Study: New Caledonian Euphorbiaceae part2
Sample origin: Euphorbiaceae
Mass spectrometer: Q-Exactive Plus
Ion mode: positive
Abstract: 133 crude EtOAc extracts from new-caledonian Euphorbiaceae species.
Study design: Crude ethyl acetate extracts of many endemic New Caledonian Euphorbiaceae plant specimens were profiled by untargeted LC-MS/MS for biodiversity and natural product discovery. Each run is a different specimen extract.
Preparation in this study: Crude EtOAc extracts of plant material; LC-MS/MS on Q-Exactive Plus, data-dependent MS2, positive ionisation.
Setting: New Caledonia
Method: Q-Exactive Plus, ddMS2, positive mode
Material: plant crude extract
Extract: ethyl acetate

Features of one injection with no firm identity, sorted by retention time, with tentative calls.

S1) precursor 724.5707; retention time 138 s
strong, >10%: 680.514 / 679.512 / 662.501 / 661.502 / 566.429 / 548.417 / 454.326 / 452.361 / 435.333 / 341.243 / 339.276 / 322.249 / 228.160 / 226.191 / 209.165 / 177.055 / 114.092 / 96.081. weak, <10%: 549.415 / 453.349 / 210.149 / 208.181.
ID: Low-mass fragments fit 114.092 C6H12NO+, 96.081 C6H10N+. No confident formula. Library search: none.

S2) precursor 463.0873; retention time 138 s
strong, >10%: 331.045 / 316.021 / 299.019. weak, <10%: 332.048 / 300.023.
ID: No confident formula. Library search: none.

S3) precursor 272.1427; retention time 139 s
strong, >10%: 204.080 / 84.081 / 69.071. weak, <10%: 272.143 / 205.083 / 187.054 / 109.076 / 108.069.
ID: Low-mass fragments fit 84.081 C5H10N+, 69.071 C5H9+. Commonly read as 84.081 (lysine or pipecolate immonium), though other structures fit. No confident formula. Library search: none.

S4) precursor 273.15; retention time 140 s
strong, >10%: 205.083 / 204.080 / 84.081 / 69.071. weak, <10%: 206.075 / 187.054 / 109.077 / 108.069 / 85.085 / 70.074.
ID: Low-mass fragments fit 109.077 C6H9N2+, 84.081 C5H10N+, 69.071 C5H9+. Commonly read as 84.081 (lysine or pipecolate immonium), though other structures fit. No confident formula. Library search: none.

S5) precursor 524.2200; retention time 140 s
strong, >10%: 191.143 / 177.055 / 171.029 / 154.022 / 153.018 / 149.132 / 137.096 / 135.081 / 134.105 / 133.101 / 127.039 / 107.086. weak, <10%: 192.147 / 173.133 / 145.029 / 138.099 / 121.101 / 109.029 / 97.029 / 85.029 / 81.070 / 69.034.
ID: Ion formula probably C26H35O11+. What was isolated is the M+1 isotope of that ion. Estimated probability 0.78.

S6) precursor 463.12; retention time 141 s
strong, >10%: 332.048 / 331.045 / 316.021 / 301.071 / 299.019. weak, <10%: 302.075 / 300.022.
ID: No confident formula. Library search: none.

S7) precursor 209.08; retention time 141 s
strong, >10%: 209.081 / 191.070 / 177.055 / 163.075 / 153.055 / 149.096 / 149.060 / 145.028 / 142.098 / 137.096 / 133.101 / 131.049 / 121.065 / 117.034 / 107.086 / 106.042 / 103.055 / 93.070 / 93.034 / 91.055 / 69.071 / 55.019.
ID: Low-mass fragments fit 153.055 C8H9O3+, 149.096 C10H13O+, 142.098 C6H12N3O+, 137.096 C9H13O+, 133.101 C10H13+, 121.065 C8H9O+, 107.086 C8H11+, 103.055 C8H7+, 93.070 C7H9+, 93.034 C6H5O+, 91.055 C7H7+, 69.071 C5H9+. No confident formula. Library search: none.

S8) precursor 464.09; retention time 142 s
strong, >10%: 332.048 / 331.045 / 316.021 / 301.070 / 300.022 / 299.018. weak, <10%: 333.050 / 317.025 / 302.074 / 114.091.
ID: Tentatively COc1c(O)cc2c(=O)oc3c(OC)c(OC4OCC(O)C(O)C4O)cc4c(=O)oc1c2c34 or a related isomer (C21H18O12, [M+H]+). What was isolated is the M+1 isotope of that ion. Estimated probability 0.51.

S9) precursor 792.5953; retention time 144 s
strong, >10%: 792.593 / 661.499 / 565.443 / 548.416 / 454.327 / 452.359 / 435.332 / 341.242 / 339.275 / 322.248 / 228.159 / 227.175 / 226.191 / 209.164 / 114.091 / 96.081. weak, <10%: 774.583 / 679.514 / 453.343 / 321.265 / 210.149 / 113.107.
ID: Low-mass fragments fit 114.091 C6H12NO+, 113.107 C6H13N2+, 96.081 C6H10N+. No confident formula. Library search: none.

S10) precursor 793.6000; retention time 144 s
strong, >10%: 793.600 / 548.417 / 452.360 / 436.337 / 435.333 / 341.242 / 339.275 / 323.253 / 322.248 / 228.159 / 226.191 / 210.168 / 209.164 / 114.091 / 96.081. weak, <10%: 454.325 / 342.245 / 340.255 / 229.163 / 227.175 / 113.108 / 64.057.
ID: Low-mass fragments fit 114.091 C6H12NO+, 113.108 C6H13N2+, 96.081 C6H10N+. No confident formula. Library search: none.

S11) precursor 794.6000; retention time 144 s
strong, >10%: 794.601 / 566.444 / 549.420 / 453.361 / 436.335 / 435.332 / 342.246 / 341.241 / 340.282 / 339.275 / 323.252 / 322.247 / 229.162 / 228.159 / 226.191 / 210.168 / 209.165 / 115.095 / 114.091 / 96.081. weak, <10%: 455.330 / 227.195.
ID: Low-mass fragments fit 114.091 C6H12NO+, 96.081 C6H10N+. No confident formula. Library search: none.

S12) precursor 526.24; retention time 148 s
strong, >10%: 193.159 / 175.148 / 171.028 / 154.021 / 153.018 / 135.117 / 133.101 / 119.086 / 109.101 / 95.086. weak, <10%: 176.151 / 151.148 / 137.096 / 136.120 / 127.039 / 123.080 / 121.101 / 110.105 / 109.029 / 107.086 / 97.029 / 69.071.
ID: Low-mass fragments fit 151.148 C11H19+, 137.096 C9H13O+, 135.117 C10H15+, 133.101 C10H13+, 127.039 C6H7O3+, 123.080 C8H11O+, 121.101 C9H13+, 119.086 C9H11+, 109.101 C8H13+, 109.029 C6H5O2+, 107.086 C8H11+, 97.029 C5H5O2+, 95.086 C7H11+, 69.071 C5H9+. No confident formula. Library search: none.

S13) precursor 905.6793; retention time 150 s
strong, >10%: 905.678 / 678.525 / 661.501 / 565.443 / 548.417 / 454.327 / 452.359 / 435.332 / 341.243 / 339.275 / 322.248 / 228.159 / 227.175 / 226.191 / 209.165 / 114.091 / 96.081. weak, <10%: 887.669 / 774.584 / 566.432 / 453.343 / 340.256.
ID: Low-mass fragments fit 114.091 C6H12NO+, 96.081 C6H10N+. No confident formula. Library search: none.

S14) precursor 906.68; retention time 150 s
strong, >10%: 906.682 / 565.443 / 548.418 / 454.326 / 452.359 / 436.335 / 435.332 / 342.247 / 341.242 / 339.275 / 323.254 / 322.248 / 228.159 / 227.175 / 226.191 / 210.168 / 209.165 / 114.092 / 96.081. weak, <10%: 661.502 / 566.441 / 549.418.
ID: Low-mass fragments fit 114.092 C6H12NO+, 96.081 C6H10N+. No confident formula. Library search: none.

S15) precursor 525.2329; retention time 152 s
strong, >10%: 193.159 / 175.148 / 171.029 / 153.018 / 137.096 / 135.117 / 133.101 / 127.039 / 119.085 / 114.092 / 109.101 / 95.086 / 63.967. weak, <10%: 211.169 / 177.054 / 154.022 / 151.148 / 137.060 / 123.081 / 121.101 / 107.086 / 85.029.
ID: Low-mass fragments fit 151.148 C11H19+, 135.117 C10H15+, 133.101 C10H13+, 127.039 C6H7O3+, 123.081 C8H11O+, 121.101 C9H13+, 119.085 C9H11+, 114.092 C6H12NO+, 109.101 C8H13+, 107.086 C8H11+, 95.086 C7H11+, 85.029 C4H5O2+. No confident formula. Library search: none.
